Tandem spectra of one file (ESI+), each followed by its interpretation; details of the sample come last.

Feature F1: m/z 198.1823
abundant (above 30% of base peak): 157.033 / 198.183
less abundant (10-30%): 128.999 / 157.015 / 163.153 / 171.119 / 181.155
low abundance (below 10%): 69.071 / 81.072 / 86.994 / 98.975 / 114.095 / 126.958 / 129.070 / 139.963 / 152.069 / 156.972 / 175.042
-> Mass differences fit NH3 to 181.155. Formula: undetermined. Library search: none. Retention time: 16.3 min.

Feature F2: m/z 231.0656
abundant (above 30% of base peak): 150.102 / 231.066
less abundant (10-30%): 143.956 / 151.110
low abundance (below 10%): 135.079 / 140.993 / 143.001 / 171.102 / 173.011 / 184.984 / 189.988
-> Mass differences fit SO3 to 151.110. Formula candidates: C10H15O4S+, score 0.08. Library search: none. Retention time: 16.5 min.

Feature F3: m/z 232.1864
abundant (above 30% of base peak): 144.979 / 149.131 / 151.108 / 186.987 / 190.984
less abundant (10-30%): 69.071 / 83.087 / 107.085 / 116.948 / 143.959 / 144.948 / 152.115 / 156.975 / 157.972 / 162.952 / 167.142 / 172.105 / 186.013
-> By mass alone: 83.087 C6H11+, 69.071 C5H9+. Formula: undetermined. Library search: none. Retention time: 16.5 min.

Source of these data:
Mass spectrometer: TripleTOF 5600
Method: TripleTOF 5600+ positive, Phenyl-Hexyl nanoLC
Run type: blank
Study: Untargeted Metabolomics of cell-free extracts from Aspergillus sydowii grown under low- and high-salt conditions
